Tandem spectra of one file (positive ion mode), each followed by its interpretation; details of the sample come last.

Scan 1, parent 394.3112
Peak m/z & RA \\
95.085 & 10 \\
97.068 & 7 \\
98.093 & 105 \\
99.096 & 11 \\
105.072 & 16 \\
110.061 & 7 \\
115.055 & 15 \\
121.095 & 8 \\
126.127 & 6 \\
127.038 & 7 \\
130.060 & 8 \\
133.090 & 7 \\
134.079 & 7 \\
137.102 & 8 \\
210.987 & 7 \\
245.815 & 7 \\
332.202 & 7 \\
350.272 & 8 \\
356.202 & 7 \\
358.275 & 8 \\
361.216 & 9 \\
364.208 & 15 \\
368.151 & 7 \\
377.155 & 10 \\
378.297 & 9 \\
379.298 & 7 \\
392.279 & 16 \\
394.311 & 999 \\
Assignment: Ion formula probably C27H40NO+. This scan alone may not settle the call. Eluted at 15.7 min.

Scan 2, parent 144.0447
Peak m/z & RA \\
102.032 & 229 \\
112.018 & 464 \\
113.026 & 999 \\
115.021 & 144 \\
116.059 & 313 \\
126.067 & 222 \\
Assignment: Mass differences fit CH4O to 112.018, C2H2O to 102.032. No formula scored well. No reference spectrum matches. Eluted at 15.9 min.

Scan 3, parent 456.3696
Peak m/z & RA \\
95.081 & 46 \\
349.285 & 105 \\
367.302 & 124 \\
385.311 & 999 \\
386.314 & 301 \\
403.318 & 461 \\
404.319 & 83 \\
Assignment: Likely CC(CCC(O)CCO)C1CCC2C3C(O)CC4CC(O)CCC4(C)C3CC(O)C12C or a close isomer (C26H46O5, [M+NH4]+). Likely class: Steroids and steroid derivatives. Eluted at 15.9 min.
Peak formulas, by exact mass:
- 385.311: C26H41O2+
- 403.318: C26H43O3+
Candidates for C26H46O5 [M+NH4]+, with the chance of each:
- CC(O)C(O)CCC(C)C1CCC2C3C(O)CC4CC(O)CCC4(C)C3CC(O)C12C: 0.25
- CC(CCC(O)CCO)C1CCC2C3C(O)CC4CC(O)CCC4(C)C3CC(O)C12C: 0.22
- CC(CC(O)CCCO)C1CCC2C3C(O)CC4CC(O)CCC4(C)C3CC(O)C12C: 0.03
- other: 0.50

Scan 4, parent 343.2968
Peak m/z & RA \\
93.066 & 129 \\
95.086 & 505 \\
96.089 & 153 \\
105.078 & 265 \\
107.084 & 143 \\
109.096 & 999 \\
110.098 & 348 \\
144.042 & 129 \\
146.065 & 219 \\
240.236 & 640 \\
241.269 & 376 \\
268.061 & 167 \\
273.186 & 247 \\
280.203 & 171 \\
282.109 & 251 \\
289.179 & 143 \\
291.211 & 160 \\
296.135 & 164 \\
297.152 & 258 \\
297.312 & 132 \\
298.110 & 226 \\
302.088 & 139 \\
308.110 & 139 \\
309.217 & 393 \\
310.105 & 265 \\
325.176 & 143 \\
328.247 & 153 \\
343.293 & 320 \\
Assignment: Ion formula probably C19H39N2O3+. Some main peaks are unassigned, so the spectrum may be mixed. Eluted at 16.0 min.

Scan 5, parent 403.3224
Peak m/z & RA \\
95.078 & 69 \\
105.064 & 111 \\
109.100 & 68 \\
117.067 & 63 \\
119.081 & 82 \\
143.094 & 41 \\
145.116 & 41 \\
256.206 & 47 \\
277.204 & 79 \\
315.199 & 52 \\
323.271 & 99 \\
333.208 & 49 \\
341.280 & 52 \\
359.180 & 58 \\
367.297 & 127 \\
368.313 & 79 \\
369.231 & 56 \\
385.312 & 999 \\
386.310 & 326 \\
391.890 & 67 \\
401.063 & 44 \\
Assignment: C26H43O3+; most likely C26H42O3 as [M+H]+. No structure assigned. Eluted at 16.0 min.

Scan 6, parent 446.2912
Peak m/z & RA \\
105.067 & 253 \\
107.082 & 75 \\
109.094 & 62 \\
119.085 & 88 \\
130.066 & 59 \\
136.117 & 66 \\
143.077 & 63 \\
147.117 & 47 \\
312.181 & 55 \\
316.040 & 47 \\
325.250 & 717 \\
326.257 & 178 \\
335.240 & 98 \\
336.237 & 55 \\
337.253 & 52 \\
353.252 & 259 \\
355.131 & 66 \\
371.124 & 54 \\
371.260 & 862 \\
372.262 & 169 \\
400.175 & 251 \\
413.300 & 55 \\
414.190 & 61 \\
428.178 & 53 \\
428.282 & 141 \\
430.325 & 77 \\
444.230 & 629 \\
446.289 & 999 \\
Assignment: Ion formula probably C26H40NO5+. Eluted at 16.1 min.

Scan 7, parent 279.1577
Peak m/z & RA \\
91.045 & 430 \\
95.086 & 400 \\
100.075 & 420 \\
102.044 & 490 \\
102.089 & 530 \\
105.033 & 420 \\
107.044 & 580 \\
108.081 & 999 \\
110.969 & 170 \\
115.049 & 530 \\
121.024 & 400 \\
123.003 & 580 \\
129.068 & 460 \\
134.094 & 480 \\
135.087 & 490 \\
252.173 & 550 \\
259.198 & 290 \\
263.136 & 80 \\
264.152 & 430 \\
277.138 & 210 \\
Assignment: Fragments with one fitting formula: 115.049 C4H7N2O2+, 108.081 C7H10N+, 95.086 C7H11+. No formula scored well. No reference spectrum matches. Eluted at 16.2 min.

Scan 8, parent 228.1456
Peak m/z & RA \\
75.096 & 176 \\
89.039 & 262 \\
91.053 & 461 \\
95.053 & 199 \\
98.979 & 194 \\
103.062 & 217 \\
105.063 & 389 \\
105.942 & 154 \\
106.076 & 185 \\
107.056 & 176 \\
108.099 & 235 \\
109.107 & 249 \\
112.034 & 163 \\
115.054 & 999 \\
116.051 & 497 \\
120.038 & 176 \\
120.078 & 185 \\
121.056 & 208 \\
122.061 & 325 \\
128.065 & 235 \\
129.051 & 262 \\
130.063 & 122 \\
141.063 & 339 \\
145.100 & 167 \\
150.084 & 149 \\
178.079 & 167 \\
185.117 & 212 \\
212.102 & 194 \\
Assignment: Fragments with one fitting formula: 145.100 C11H13+. No formula scored well. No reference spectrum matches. Eluted at 16.2 min.

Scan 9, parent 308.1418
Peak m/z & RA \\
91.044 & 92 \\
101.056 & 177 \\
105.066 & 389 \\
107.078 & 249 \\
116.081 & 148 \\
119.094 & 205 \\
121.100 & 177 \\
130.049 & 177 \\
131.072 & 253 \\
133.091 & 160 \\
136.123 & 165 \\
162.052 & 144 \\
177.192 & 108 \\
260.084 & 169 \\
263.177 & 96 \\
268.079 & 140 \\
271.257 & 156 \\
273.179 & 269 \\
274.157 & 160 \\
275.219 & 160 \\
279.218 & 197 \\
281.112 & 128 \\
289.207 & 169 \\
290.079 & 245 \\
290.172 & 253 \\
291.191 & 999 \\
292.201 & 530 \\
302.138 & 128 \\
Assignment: Fragments with one fitting formula: 130.049 C5H8NO3+, 121.100 C9H13+. No formula scored well. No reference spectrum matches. Eluted at 16.3 min.

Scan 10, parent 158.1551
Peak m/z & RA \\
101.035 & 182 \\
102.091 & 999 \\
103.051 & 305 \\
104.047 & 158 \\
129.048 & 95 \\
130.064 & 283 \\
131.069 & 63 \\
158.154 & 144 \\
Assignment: C9H20NO+; most likely C9H19NO as [M+H]+. No structure assigned. Eluted at 16.4 min.
Peak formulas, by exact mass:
- 102.091: C5H12NO+
- 158.154: C9H20NO+ precursor

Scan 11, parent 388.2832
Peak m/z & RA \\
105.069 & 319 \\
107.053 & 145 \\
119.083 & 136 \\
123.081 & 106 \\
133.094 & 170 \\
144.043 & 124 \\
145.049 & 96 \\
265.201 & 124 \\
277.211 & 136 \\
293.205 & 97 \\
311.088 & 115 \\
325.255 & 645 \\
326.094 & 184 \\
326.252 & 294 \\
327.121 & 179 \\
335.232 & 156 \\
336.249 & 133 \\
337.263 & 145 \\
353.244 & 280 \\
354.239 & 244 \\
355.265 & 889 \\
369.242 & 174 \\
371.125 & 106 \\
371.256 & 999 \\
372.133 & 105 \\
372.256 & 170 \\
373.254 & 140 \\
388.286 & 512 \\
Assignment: Ion formula probably C24H38NO3+. This scan alone may not settle the call. Eluted at 16.4 min.

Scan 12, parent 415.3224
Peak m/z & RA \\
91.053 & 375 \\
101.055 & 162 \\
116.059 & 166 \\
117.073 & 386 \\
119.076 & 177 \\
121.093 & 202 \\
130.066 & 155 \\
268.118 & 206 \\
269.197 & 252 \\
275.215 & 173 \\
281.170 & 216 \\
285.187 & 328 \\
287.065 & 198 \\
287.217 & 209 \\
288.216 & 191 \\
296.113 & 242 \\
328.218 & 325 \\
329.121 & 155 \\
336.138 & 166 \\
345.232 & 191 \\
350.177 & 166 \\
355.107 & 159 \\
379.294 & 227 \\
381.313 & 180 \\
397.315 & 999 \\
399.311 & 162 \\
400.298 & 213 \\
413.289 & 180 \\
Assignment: Fragments with one fitting formula: 130.066 C9H8N+. No formula scored well. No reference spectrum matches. Eluted at 16.4 min.

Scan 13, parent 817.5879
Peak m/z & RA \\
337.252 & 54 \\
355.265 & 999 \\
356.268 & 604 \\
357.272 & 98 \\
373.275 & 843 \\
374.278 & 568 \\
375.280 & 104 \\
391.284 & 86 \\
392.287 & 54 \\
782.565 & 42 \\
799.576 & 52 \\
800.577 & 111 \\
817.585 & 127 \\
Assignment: The ion is C48H81O10+. Likely class: Steroids and steroid derivatives. Eluted at 16.5 min.
Peak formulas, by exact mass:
- 337.252: C24H33O+
- 373.275: C24H37O3+
- 391.284: C24H39O4+
- 817.585: C48H81O10+ precursor

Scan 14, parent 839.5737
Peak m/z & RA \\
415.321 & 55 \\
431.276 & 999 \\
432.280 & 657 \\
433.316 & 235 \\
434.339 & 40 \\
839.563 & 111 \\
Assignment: Ion formula probably C48H80NaO10+. This ion alone may not settle the call. Eluted at 16.7 min.
Peak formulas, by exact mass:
- 415.321: C27H43O3+
- 433.316: C23H45O7+
- 839.563: C48H80NaO10+ precursor

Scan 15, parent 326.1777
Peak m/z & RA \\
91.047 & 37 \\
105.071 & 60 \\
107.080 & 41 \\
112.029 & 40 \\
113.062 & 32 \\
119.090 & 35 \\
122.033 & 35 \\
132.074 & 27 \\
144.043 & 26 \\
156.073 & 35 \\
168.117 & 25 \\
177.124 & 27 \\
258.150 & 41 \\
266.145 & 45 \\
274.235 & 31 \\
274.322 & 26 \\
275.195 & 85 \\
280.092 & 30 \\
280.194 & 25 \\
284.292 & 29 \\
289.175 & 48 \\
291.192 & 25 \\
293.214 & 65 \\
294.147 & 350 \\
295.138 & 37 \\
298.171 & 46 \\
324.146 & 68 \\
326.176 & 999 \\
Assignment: Ion formula probably C20H24NO3+. Eluted at 16.7 min.

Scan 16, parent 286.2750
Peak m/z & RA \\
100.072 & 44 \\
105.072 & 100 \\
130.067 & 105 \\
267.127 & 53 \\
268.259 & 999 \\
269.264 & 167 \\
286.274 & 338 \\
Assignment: The ion is C17H36NO2+. Some main peaks are unassigned, so the spectrum may be mixed. Eluted at 16.7 min.

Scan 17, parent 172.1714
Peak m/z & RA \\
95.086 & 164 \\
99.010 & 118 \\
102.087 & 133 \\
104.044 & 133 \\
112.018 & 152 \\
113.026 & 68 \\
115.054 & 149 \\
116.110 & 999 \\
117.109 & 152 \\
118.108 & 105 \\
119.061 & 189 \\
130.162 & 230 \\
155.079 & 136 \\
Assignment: The ion is C10H22NO+. Some main peaks are unassigned, so the spectrum may be mixed. Eluted at 16.8 min.

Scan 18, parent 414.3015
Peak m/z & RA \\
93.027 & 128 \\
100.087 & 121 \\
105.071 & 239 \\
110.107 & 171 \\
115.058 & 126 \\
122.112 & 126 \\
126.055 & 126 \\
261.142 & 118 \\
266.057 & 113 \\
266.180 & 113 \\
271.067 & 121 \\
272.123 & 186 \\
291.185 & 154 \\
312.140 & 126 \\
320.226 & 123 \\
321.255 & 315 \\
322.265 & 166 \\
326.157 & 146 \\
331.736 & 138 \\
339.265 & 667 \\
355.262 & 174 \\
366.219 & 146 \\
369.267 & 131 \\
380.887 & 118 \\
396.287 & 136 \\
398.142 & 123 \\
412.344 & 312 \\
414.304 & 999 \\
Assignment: Mass differences fit H2O to 396.287, C2H5NO2 to 339.265. Fragments with one fitting formula: 126.055 C6H8NO2+. No formula scored well. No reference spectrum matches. Eluted at 16.8 min.

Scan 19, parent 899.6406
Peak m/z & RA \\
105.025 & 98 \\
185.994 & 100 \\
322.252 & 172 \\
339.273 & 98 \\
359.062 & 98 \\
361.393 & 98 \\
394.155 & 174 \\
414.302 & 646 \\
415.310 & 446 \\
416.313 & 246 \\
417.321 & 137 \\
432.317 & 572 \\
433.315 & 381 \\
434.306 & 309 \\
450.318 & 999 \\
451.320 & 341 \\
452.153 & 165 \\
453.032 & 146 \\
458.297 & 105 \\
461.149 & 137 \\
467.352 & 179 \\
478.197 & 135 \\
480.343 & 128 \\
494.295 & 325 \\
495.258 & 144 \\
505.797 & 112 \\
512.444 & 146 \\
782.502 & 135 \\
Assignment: Ion formula probably C52H87N2O10+. Eluted at 16.9 min.
Peak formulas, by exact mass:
- 322.252: C23H32N+
- 394.155: C30H20N+
- 415.310: C29H39N2+
- 416.313: C26H42NO3+
- 417.321: C23H45O6+
- 433.315: C23H45O7+
- 450.318: C26H44NO5+
- 452.153: C21H26NO10+
- 478.197: C31H28NO4+
- 480.343: C31H46NO3+
- 494.295: C23H44NO10+
- 495.258: C26H39O9+
- 512.444: C34H58NO2+

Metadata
Source: Bacteria (unidentified marine isolate)
Instrument: micrOTOF-Q II
Study design: Marine bacteria isolates were grown in A1 liquid medium and extracted with ethyl acetate for molecular networking. Isolates are annotated with insecticidal and cytotoxic activity and origin.
Extract: ethyl acetate
Medium: A1 liquid medium
Material: bacterial culture extract
Method: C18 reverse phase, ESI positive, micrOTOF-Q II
Insecticidal activity class: C
Study: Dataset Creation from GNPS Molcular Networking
Tags: Marine, Bacteria
